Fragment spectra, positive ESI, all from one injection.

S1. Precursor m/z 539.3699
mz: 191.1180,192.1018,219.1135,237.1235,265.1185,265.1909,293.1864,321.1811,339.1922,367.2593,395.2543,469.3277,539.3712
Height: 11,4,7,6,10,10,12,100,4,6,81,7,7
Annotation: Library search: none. Tentative formulas, best first: C29H51N2O7+ (score 0.53, explains 84%). Assuming C29H51N2O7+: assigned ions: 469.3277 C25H45N2O6+, 395.2543 C21H35N2O5+, 367.2593 C20H35N2O4+, 339.1922 C17H27N2O5+, 321.1811 C17H25N2O4+, 293.1864 C16H25N2O3+, 265.1185 C13H17N2O4+, 237.1235 C12H17N2O3+, 219.1135 C12H15N2O2+, 192.1018 C11H14NO2+, 191.1180 C11H15N2O+. Eluted at 10.2 min.

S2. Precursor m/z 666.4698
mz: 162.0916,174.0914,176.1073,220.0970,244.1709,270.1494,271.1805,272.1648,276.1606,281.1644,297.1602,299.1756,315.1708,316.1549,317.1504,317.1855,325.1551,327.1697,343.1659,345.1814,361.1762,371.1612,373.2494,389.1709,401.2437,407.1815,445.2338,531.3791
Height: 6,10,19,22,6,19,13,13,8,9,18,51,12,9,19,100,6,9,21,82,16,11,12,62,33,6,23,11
ion: C10H12NO+,C11H12NO+,C11H14NO+,C12H14NO3+,C16H22NO+,C17H20NO2+,C17H23N2O+,C17H22NO2+,C16H22NO3+,-,C18H21N2O2+,C18H23N2O2+,C18H23N2O3+,C18H22NO4+,C17H21N2O4+,-,C19H21N2O3+,-,C19H23N2O4+,C19H25N2O4+,C19H25N2O5+,-,C22H33N2O3+,-,C20H35NO7+•,-,-,-
Annotation: Ion formula probably C36H64N3O8+. Estimated probability 0.63. Eluted at 10.4 min.

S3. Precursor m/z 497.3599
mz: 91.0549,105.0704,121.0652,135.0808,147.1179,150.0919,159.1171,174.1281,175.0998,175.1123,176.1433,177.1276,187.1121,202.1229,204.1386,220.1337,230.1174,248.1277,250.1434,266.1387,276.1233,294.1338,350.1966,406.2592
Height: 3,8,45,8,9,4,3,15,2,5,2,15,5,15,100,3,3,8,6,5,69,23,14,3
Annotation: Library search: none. Tentative formulas, best first: C27H49N2O6+ (score 0.11, explains 65%). Fragments with one fitting formula: 174.1281 C12H16N+, 147.1179 C11H15+, 135.0808 C9H11O+, 121.0652 C8H9O+, 105.0704 C8H9+. Eluted at 10.4 min.

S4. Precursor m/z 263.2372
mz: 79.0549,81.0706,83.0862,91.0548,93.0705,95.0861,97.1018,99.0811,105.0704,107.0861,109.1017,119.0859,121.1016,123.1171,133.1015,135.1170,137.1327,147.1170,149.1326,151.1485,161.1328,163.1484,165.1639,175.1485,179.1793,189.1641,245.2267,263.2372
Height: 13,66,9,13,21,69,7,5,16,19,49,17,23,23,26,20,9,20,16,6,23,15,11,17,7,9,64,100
ion: C6H7+,C6H9+,C6H11+,C7H7+,C7H9+,C7H11+,C7H13+,C6H11O+,C8H9+,C8H11+,C8H13+,C9H11+,C9H13+,C9H15+,C10H13+,C10H15+,C10H17+,C11H15+,C11H17+,C11H19+,C12H17+,C12H19+,C12H21+ loss of C6H10O,C13H19+ loss of C5H12O,C13H23+ loss of C5H8O,C14H21+ loss of C4H10O,C18H29+ loss of H2O,C18H31O+ precursor
Annotation: Composition C18H31O+; not identified further. Class: Fatty Acyls. Estimated probability 1.00. Eluted at 10.3 min.

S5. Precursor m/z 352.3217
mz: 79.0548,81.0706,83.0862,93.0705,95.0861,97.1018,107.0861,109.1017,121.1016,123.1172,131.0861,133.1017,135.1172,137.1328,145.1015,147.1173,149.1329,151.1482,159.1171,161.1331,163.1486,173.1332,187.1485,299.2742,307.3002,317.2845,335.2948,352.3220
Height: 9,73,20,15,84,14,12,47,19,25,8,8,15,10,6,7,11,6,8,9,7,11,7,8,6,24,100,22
ion: C6H7+,C6H9+,C6H11+,C7H9+,C7H11+,C7H13+,C8H11+,C8H13+,C9H13+,C9H15+,C10H11+,C10H13+,C10H15+,C10H17+,C11H13+,C11H15+,C11H17+,C11H19+,C12H15+,C12H17+,C12H19+,C13H17+,C14H19+,C22H35+ loss of 2 H2O + NH3,C21H39O+ loss of CH3NO,C22H37O+ loss of H2O + NH3,C22H39O2+ loss of NH3,C22H42NO2+ precursor
Annotation: A weak lead: FA 22:3, C22H38O2, [M+NH4]+. Estimated probability 0.55. Eluted at 10.1 min.

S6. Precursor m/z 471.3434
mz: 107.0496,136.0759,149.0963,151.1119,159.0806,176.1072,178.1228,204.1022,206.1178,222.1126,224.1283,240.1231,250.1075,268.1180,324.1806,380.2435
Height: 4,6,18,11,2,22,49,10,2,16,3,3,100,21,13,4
ion: C7H7O+,C8H10NO+,C10H13O+,C10H15O+,-,C11H14NO+,C11H16NO+,C12H14NO2+,-,C12H16NO3+,-,-,C13H16NO4+,-,-,-
Annotation: Ion formula probably C25H47N2O6+. This ion alone may not settle the call. Estimated probability 0.54. Eluted at 10.2 min.

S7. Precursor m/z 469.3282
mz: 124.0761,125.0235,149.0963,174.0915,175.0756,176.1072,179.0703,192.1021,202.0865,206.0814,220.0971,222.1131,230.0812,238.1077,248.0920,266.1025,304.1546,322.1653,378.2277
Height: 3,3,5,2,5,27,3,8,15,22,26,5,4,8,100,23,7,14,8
ion: -,-,C10H13O+,-,C11H11O2+,C11H14NO+,-,C11H14NO2+,C12H12NO2+,C11H12NO3+,C12H14NO3+,C12H16NO3+,C13H12NO3+,C12H16NO4+,C13H14NO4+,-,-,-,-
Annotation: Ion C25H45N2O6+, likely [M+NH4]+ of C25H41NO6; structure open. Estimated probability 0.81. Eluted at 10.2 min.

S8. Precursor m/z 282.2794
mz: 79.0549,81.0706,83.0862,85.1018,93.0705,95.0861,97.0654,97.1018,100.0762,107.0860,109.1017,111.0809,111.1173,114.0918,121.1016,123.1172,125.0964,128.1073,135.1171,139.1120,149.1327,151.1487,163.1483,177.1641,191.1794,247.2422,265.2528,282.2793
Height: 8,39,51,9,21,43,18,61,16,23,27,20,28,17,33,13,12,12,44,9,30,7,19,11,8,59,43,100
ion: C6H7+,C6H9+,C6H11+,C6H13+,C7H9+,C7H11+,C6H9O+,C7H13+,C5H10NO+,C8H11+,C8H13+,C7H11O+,C8H15+,C6H12NO+,C9H13+,C9H15+,C8H13O+,C7H14NO+,C10H15+,C9H15O+,C11H17+,C11H19+,-,-,-,C18H31+ loss of H2O + NH3,C18H33O+ loss of NH3,C18H36NO+ precursor
Annotation: A weak lead: FA 18:1 amide, C18H35NO, [M+H]+. Estimated probability 0.52. Eluted at 10.3 min.

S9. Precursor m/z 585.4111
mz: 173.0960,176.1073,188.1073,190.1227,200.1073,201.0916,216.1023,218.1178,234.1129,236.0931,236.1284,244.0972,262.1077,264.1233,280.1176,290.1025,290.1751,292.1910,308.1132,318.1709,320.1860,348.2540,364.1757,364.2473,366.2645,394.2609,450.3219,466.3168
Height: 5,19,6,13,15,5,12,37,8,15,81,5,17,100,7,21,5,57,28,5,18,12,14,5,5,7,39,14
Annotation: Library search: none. Tentative formulas, best first: C31H57N2O8+ (score 0.44, explains 93%). Eluted at 10.4 min.

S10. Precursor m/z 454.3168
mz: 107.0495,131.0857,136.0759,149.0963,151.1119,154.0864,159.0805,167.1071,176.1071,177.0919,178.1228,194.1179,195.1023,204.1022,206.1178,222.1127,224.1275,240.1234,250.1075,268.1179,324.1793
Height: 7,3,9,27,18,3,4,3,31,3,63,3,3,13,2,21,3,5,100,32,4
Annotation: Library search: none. Tentative formulas, best first: C25H44NO6+ (score 0.66, explains 80%). Assuming C25H44NO6+: assigned ions: 268.1179 C13H18NO5+, 240.1234 C12H18NO4+, 222.1127 C12H16NO3+, 204.1022 C12H14NO2+, 178.1228 C11H16NO+, 176.1071 C11H14NO+, 159.0805 C11H11O+, 151.1119 C10H15O+, 149.0963 C10H13O+, 136.0759 C8H10NO+, 107.0495 C7H7O+. Eluted at 10.2 min.

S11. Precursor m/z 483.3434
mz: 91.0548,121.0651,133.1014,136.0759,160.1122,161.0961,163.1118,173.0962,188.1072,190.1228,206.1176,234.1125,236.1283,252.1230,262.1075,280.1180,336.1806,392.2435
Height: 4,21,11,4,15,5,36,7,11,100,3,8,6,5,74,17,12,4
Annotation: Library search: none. Tentative formulas, best first: C26H47N2O6+ (score 0.58, explains 86%). Assuming C26H47N2O6+: fragments: 262.1075 C14H16NO4+, 252.1230 C13H18NO4+, 236.1283 C13H18NO3+, 234.1125 C13H16NO3+, 190.1228 C12H16NO+, 188.1072 C12H14NO+, 173.0962 C12H13O+, 163.1118 C11H15O+, 161.0961 C11H13O+, 160.1122 C11H14N+, 136.0759 C8H10NO+, 133.1014 C10H13+, 121.0651 C8H9O+. Eluted at 10.2 min.

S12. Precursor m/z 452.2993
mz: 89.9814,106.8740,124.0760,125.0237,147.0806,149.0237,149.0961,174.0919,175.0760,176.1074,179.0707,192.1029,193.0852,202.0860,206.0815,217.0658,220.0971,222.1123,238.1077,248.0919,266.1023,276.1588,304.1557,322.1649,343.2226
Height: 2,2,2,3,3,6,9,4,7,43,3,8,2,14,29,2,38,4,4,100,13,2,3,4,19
ion: -,-,-,-,-,C8H5O3+,C10H13O+,-,C11H11O2+,C11H14NO+,-,C11H14NO2+,-,C12H12NO2+,C11H12NO3+,-,C12H14NO3+,-,C12H16NO4+,C13H14NO4+,C13H16NO5+,-,-,-,-
Annotation: Ion formula probably C25H42NO6+. This ion alone may not settle the call. Estimated probability 0.52. Eluted at 10.2 min.

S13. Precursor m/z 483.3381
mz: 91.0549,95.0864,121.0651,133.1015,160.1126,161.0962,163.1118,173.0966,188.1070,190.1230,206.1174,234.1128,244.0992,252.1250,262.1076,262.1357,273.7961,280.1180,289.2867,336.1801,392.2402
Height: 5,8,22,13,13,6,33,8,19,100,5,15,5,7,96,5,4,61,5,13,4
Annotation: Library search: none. No confident formula. Fragments with one fitting formula: 160.1126 C11H14N+, 133.1015 C10H13+, 121.0651 C8H9O+, 95.0864 C7H11+. Eluted at 10.3 min.

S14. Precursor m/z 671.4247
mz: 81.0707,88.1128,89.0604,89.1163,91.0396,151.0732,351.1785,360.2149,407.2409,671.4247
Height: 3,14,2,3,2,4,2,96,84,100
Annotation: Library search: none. Tentative formulas, best first: C36H60N2NaO8+ (score 0.16, explains 84%). Fragments with one fitting formula: 88.1128 C5H14N+. Eluted at 10.5 min.

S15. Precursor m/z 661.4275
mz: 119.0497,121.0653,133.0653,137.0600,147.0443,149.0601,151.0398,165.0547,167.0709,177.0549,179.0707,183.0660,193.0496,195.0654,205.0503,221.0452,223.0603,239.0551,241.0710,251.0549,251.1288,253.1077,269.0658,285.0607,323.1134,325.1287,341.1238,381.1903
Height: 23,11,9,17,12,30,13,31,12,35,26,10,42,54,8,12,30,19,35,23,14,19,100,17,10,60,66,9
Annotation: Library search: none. No confident formula. Fragments with one fitting formula: 121.0653 C8H9O+. Eluted at 10.3 min.

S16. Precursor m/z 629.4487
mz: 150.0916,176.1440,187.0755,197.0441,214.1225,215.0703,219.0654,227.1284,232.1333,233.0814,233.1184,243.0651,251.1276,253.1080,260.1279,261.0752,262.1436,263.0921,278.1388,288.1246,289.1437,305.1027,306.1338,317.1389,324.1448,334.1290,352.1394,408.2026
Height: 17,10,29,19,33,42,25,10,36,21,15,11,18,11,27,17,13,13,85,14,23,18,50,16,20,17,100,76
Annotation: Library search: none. No confident formula. Fragments with one fitting formula: 150.0916 C9H12NO+. Eluted at 10.3 min.

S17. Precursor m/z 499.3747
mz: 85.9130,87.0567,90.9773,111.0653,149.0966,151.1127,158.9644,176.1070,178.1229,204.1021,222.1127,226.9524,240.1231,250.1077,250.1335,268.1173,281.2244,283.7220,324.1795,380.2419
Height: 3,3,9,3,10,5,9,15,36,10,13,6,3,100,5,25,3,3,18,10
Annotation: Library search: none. Tentative formulas, best first: C27H51N2O6+ (score 0.32, explains 54%). Fragments with one fitting formula: 149.0966 C10H13O+. Eluted at 10.2 min.

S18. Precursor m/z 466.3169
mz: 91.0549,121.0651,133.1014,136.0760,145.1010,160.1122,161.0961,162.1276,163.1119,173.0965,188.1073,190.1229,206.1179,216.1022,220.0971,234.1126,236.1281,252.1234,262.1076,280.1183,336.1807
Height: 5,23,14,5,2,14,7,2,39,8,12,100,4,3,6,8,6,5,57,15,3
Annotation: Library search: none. Tentative formulas, best first: C26H44NO6+ (score 0.80, explains 87%). Assuming C26H44NO6+: fragment formulas: 280.1183 C14H18NO5+, 252.1234 C13H18NO4+, 236.1281 C13H18NO3+, 234.1126 C13H16NO3+, 220.0971 C12H14NO3+, 190.1229 C12H16NO+, 188.1073 C12H14NO+, 173.0965 C12H13O+, 163.1119 C11H15O+, 161.0961 C11H13O+, 160.1122 C11H14N+, 136.0760 C8H10NO+, 133.1014 C10H13+, 121.0651 C8H9O+, 91.0549 C7H7+. Eluted at 10.2 min.

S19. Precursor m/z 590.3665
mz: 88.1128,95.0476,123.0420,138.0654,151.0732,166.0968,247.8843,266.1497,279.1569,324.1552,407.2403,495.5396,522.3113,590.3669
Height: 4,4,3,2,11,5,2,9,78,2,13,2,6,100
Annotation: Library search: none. Tentative formulas, best first: C31H53NNaO8+ (score 0.15, explains 80%). Eluted at 10.5 min.

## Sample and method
Organism: Mus musculus
MS platform: Q Exactive
Preparation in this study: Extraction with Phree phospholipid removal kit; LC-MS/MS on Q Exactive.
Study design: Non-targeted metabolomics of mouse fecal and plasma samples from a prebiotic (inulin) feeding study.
Material: plasma
Treatment: inulin prebiotic
Extract: Phree phospholipid removal kit
Data set: Plasma and Fecal Samples
Accession: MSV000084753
